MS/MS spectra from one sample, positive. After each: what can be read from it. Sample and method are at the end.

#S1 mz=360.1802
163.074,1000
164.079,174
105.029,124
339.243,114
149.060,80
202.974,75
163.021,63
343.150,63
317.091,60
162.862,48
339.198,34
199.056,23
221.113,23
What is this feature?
Best ion formula, uncertain: C20H26NO5+. A better scan would help confirm this. tR 309 s.

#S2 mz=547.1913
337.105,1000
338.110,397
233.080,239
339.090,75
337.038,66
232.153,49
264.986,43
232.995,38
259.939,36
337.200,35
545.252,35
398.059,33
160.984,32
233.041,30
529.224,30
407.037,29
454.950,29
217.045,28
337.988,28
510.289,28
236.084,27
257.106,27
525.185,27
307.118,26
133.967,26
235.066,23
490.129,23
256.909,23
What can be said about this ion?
Tentative formulas, best first: C26H31N2O11+, score 0.10. tR 337 s.

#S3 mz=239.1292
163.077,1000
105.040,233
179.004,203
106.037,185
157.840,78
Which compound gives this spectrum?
Ion formula C13H19O4+; adduct and structure open. A better scan would help confirm this. Some main peaks are unassigned, so the spectrum may be mixed. tR 309 s.

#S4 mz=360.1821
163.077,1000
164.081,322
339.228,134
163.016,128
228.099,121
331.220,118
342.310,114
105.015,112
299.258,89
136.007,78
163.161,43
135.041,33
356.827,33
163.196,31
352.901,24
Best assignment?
Ion formula C20H26NO5+; adduct and structure open. A better scan would help confirm this. Some main peaks are unassigned, so the spectrum may be mixed. tR 346 s.

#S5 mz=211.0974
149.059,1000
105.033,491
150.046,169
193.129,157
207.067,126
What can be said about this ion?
Peaks explained: 149.059 C9H9O2+, 105.033 C7H5O+. [M+H]+ of C11H14O4; best candidate, uncertain: 2-(2-Hydroxyethoxy)ethyl benzoate, O=C(OCCOCCO)c1ccccc1. tR 359 s.
Ranked candidates for C11H14O4 [M+H]+: 2-(2-Hydroxyethoxy)ethyl benzoate, O=C(OCCOCCO)c1ccccc1 55%; 2-(methoxymethoxy)ethyl benzoate, COCOCCOC(=O)c1ccccc1 3%; other 42%

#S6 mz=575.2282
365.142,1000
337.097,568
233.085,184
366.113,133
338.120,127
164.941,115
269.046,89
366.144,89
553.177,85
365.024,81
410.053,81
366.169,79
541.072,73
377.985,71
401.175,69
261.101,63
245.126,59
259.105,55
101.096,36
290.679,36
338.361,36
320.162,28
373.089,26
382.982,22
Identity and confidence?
Likely formula C31H36O9 ([M+Na]+, ion C31H36NaO9+). A better scan would help confirm this. tR 332 s.

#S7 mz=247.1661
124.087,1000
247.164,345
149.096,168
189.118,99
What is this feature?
Best ion formula, uncertain: C16H23O2+. A better scan would help confirm this. tR 369 s.

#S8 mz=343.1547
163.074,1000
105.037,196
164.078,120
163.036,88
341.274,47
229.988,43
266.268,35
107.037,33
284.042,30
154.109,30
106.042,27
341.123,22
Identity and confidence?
Tentatively Di(propylene glycol) dibenzoate, CC(COCC(C)OC(=O)c1ccccc1)OC(=O)c1ccccc1 or a related isomer (C20H22O5, [M+H]+). A better scan would help confirm this. tR 320 s.
Ranked candidates for C20H22O5 [M+H]+: Di(propylene glycol) dibenzoate, CC(COCC(C)OC(=O)c1ccccc1)OC(=O)c1ccccc1 39%; 2-(2-benzoyloxypropoxy)propyl benzoate, CC(COC(=O)c1ccccc1)OCC(C)OC(=O)c1ccccc1 3%; other 58%

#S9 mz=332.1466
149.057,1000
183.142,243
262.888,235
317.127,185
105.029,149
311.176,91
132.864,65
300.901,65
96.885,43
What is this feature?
Best ion formula, uncertain: C18H22NO5+. A better scan would help confirm this. Some main peaks are unassigned, so the spectrum may be mixed. tR 385 s.

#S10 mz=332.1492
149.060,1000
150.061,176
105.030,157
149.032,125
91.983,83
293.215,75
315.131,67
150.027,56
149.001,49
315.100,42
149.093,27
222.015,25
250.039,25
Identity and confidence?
C18H18O5, seen as [M+NH4]+; assigned to Diethylene glycol dibenzoate, O=C(OCCOCCOC(=O)c1ccccc1)c1ccccc1. A better scan would help confirm this. tR 354 s.
Ranked candidates for C18H18O5 [M+NH4]+: Diethylene glycol dibenzoate, O=C(OCCOCCOC(=O)c1ccccc1)c1ccccc1 91%; other 9%

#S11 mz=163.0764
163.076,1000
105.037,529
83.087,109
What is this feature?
Ion formula C10H11O2+; adduct and structure open. A better scan would help confirm this. tR 389 s.

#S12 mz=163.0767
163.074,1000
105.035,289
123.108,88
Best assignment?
Best ion formula, uncertain: C10H11O2+. A better scan would help confirm this. tR 358 s.
Ranked candidates for C10H10O2 [M+H]+: Benzoylacetone, CC(=O)CC(=O)c1ccccc1 23%; Allyl benzoate, C=CCOC(=O)c1ccccc1 16%; other 61%

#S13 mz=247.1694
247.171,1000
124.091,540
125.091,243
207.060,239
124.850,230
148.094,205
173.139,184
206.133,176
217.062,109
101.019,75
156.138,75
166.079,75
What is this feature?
Best ion formula, uncertain: C16H23O2+. A better scan would help confirm this. Some main peaks are unassigned, so the spectrum may be mixed. tR 405 s.

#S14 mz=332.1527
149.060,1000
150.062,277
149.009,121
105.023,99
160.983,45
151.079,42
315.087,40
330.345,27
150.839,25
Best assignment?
Likely formula C18H18O5 ([M+NH4]+, ion C18H22NO5+). tR 321 s.
Ranked candidates for C18H18O5 [M+NH4]+: Diethylene glycol dibenzoate, O=C(OCCOCCOC(=O)c1ccccc1)c1ccccc1 38%; other 62%

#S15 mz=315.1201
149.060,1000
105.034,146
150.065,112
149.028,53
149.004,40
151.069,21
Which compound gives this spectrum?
[M+H]+ of C18H18O5, probably Diethylene glycol dibenzoate, O=C(OCCOCCOC(=O)c1ccccc1)c1ccccc1. A better scan would help confirm this. tR 377 s.
Ranked candidates for C18H18O5 [M+H]+: Diethylene glycol dibenzoate, O=C(OCCOCCOC(=O)c1ccccc1)c1ccccc1 83%; other 17%

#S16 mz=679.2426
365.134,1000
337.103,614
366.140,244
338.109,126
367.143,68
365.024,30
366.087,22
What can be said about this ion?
Tentative formulas, best first: C29H43O18+, score 0.37. tR 391 s.

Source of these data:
Instrument: maXis
Sample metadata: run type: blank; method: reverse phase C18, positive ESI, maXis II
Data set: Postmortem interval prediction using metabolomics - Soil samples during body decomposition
